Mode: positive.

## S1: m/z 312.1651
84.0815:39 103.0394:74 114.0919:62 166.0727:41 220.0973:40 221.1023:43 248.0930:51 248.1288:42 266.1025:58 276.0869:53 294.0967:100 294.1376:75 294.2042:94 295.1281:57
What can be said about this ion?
Mass differences fit C3H9NO2 to 221.1023. By mass alone: 166.0727 C6H8N5O+, 114.0919 C6H12NO+, 103.0394 C4H7O3+, 84.0815 C5H10N+. Possible markers: 84.0815 (lysine or pipecolate immonium). RT = 151 s

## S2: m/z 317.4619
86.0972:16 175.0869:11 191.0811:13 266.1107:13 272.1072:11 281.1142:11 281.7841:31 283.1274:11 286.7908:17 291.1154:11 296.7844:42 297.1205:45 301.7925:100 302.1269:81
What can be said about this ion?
Unassigned. RT = 133 s

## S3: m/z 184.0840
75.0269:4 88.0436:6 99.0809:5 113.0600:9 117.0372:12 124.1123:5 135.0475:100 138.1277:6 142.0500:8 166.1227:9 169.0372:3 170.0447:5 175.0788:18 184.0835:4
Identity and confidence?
By mass alone: 142.0500 C6H8NO3+, 113.0600 C6H9O2+. RT = 92 s

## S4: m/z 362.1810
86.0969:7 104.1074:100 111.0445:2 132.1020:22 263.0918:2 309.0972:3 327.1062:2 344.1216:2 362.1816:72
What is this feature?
Ranked ion formulas (unconfirmed): C16H28NO8+ (66% of fragment height). By mass alone: 132.1020 C6H14NO2+, 104.1074 C5H14NO+, 86.0969 C5H12N+. Possible markers: 104.1074 (choline). RT = 115 s

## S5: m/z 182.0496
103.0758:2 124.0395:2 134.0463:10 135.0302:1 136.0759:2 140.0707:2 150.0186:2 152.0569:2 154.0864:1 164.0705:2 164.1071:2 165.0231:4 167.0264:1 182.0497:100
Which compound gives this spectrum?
C6H8N5S+; most likely C6H7N5S as [M+H]+. No structure assigned. RT = 131 s

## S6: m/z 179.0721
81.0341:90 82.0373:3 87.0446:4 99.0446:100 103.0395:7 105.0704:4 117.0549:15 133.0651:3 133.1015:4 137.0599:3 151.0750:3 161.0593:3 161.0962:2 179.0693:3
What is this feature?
By mass alone: 117.0549 C5H9O3+, 99.0446 C5H7O2+, 81.0341 C5H5O+. RT = 102 s

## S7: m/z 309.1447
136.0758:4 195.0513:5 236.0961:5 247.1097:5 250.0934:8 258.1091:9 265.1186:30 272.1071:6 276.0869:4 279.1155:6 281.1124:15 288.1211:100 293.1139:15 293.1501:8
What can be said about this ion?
Best ion formula, uncertain: C15H21N2O5+. A better scan would help confirm this. Some main peaks are unassigned, so the spectrum may be mixed. RT = 136 s

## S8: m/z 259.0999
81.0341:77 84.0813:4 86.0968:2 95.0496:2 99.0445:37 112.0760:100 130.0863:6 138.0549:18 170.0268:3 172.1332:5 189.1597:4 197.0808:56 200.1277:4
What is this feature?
By mass alone: 99.0445 C5H7O2+, 81.0341 C5H5O+. RT = 95 s

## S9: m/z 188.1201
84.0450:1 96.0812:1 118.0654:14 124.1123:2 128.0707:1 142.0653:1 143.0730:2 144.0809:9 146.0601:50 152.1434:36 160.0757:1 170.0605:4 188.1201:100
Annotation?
Best ion formula, uncertain: C10H19ClN+. RT = 139 s

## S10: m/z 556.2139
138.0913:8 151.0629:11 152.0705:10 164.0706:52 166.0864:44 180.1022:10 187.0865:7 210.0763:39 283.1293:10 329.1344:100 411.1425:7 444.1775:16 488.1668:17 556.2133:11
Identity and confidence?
Ranked ion formulas (unconfirmed): C24H34N3O12+ (97% of fragment height). By mass alone: 152.0705 C8H10NO2+, 138.0913 C8H12NO+. RT = 100 s

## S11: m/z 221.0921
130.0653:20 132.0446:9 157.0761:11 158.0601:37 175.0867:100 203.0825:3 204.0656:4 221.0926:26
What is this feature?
[M+H]+ of C11H12N2O3; best candidate, uncertain: Oxindolylalanine, NC(CC1C(=O)Nc2ccccc21)C(=O)O. (p = 0.64). RT = 110 s.
Candidates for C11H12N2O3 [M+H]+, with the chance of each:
Oxindolylalanine, NC(CC1C(=O)Nc2ccccc21)C(=O)O, p=0.64
O=C(O)C1CC2c3ccccc3NOC2N1, p=0.04
2-(3-amino-2-oxo-3,4-dihydro-1H-quinolin-4-yl)acetic acid, NC1C(=O)Nc2ccccc2C1CC(=O)O, p=0.04
O=C(O)C1CC2(O)c3ccccc3NC2N1, p=0.03
something else, p=0.25
Annotated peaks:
221.0926: C11H13N2O3+ precursor
175.0867: C10H11N2O+ loss of CH2O2
158.0601: C10H8NO+ loss of CH5NO2
157.0761: C10H9N2+ loss of CH2O2 + H2O
132.0446: C8H6NO+ loss of C3H7NO2
130.0653: C9H8N+ loss of C2H5NO3

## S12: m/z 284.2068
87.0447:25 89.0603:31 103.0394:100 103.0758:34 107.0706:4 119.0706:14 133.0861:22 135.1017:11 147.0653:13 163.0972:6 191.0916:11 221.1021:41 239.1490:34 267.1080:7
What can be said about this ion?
Best ion formula, uncertain: C12H30NO6+. (p = 0.59). RT = 139 s.
Annotated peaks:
239.1490: C10H23O6+ loss of C2H7N
147.0653: C6H11O4+ loss of C6H19NO2
135.1017: C6H15O3+ loss of C6H15NO3
133.0861: C6H13O3+ loss of C6H17NO3
119.0706: C5H11O3+ loss of C7H19NO3
103.0758: C5H11O2+ loss of C7H19NO4
103.0394: C4H7O3+ loss of C8H23NO3
89.0603: C4H9O2+ loss of C8H21NO4
87.0447: C4H7O2+ loss of C8H23NO4

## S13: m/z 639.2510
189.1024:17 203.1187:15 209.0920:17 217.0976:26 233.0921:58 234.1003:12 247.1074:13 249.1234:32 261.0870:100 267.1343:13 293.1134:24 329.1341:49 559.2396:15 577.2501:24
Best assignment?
Unassigned. RT = 103 s

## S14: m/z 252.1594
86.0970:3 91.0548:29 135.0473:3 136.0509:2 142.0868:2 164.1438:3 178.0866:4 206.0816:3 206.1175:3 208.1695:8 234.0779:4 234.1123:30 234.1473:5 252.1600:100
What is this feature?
Best ion formula, uncertain: C14H22NO3+. RT = 125 s

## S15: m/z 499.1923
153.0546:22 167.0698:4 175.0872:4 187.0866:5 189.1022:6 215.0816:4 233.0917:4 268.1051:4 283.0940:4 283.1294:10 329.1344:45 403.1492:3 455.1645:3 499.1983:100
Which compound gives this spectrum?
By mass alone: 153.0546 C8H9O3+. RT = 119 s

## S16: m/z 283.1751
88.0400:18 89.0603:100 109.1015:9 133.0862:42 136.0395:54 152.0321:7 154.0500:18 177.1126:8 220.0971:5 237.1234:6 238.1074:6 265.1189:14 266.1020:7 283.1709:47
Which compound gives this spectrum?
[M+H]+ of C12H26O7; best candidate, uncertain: Hexaethylene glycol, OCCOCCOCCOCCOCCOCCO. (p = 0.61). RT = 154 s.
Candidates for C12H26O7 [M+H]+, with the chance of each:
Hexaethylene glycol, OCCOCCOCCOCCOCCOCCO, p=0.61
COC(COCCOCCOCCOCCO)OC, p=0.04
something else, p=0.35
Annotated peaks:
177.1126: C8H17O4+ loss of C4H10O3
133.0862: C6H13O3+ loss of C6H14O4
109.1015: C8H13+ loss of C4H14O7
89.0603: C4H9O2+ loss of C8H18O5

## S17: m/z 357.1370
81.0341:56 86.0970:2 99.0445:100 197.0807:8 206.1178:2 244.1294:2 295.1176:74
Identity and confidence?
Ranked ion formulas (unconfirmed): C17H25O6S+ (61% of fragment height). By mass alone: 99.0445 C5H7O2+, 81.0341 C5H5O+. RT = 125 s

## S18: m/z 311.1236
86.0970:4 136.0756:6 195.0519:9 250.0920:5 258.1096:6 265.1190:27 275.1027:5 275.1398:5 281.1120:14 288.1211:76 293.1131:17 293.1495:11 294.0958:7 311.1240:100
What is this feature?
C14H19N2O6+; most likely C14H18N2O6 as [M+H]+. No structure assigned. RT = 148 s

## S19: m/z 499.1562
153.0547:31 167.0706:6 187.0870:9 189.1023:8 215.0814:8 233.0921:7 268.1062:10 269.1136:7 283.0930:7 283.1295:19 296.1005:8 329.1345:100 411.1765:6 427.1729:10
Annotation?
Ranked ion formulas (unconfirmed): C21H27N2O12+ (100% of fragment height). The first would be C21H26N2O12 as [M+H]+. If C21H27N2O12+: peaks explained: 427.1729 C19H27N2O9+, 411.1765 C19H27N2O8+, 329.1345 C14H21N2O7+, 283.1295 C13H19N2O5+, 283.0930 C12H15N2O6+, 269.1136 C12H17N2O5+, 233.0921 C12H13N2O3+, 215.0814 C12H11N2O2+, 189.1023 C11H13N2O+, 187.0870 C11H11N2O+, 167.0706 C9H11O3+, 153.0547 C8H9O3+. RT = 122 s

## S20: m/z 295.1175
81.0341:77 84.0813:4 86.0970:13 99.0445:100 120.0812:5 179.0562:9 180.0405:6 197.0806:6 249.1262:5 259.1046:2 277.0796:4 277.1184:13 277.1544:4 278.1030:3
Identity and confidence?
By mass alone: 99.0445 C5H7O2+, 86.0970 C5H12N+, 81.0341 C5H5O+. RT = 126 s

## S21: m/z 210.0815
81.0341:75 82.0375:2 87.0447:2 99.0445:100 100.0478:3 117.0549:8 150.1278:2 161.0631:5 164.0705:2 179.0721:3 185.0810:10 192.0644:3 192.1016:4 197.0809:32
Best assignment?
By mass alone: 117.0549 C5H9O3+. RT = 108 s

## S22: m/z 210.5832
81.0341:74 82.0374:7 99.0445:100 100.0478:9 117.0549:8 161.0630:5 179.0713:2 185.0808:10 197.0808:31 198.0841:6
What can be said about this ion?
Not annotated. RT = 118 s

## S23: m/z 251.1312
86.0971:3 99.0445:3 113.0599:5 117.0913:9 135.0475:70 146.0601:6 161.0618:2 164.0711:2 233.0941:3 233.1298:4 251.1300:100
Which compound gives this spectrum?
Ranked ion formulas (unconfirmed): C11H23O4S+ (50% of fragment height). By mass alone: 117.0913 C6H13O2+. RT = 124 s

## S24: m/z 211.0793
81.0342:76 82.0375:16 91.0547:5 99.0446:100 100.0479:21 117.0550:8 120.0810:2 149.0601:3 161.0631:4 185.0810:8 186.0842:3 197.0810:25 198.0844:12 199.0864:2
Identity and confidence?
Ranked ion formulas (unconfirmed): C11H15O2S+ (46% of fragment height). By mass alone: 99.0446 C5H7O2+, 91.0547 C7H7+, 81.0342 C5H5O+. RT = 129 s

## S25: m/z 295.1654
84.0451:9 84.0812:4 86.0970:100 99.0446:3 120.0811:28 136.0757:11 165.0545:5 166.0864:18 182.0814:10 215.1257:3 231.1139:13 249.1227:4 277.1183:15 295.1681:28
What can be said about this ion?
Tentatively H-Leu-Tyr-OH, CC(C)CC(N)C(=O)NC(Cc1ccc(O)cc1)C(=O)O or a related isomer (C15H22N2O4, [M+H]+). (p = 0.54). RT = 160 s.
Candidates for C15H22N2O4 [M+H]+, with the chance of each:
H-Leu-Tyr-OH, CC(C)CC(N)C(=O)NC(Cc1ccc(O)cc1)C(=O)O, p=0.54
Ile-Tyr, CCC(C)C(N)C(=O)NC(Cc1ccc(O)cc1)C(=O)O, p=0.11
something else, p=0.35
Annotated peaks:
295.1681: C15H23N2O4+ precursor
231.1139: C13H15N2O2+ loss of C2H8O2
182.0814: C9H12NO3+ loss of C6H11NO
166.0864: C9H12NO2+ loss of C6H11NO2
165.0545: C9H9O3+ loss of C6H14N2O
136.0757: C8H10NO+ loss of C7H13NO3
120.0811: C8H10N+ loss of C7H13NO4
86.0970: C5H12N+
84.0812: C5H10N+
84.0451: C4H6NO+

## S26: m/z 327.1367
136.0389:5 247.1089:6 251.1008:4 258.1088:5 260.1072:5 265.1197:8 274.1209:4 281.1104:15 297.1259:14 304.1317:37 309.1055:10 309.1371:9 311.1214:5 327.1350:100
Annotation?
Mass differences fit CH2O to 297.1259. RT = 133 s

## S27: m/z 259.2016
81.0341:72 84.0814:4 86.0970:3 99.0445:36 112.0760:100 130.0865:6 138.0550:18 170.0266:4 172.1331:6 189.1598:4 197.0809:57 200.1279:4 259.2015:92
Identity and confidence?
Best ion formula, uncertain: C13H27N2O3+. A better scan would help confirm this. (p = 0.75). RT = 95 s.
Annotated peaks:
259.2015: C13H27N2O3+ precursor
200.1279: C10H18NO3+ loss of C3H9N
172.1331: C9H18NO2+ loss of C4H9NO
138.0550: C7H8NO2+ loss of C6H19NO
130.0865: C6H12NO2+ loss of C7H15NO
112.0760: C6H10NO+ loss of C7H17NO2
99.0445: C5H7O2+ loss of C8H20N2O
84.0814: C5H10N+ loss of C8H17NO3
81.0341: C5H5O+ loss of C8H22N2O2

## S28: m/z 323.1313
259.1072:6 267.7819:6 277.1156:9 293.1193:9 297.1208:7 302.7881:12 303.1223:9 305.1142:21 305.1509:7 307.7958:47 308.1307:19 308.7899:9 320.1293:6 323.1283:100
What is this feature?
No confident match or formula. RT = 117 s

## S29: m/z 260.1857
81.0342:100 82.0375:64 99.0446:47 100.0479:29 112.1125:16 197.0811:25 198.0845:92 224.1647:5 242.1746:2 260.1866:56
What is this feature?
Best ion formula, uncertain: C13H26NO4+. RT = 159 s

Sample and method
Source given for the study: environmental samples
MS platform: Q Exactive
Preparation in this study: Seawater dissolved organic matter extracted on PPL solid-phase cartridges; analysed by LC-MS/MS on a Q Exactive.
Sample: material: seawater dissolved organic matter (PPL extract); setting: coastal survey (SMART); extract: PPL solid phase extraction
Data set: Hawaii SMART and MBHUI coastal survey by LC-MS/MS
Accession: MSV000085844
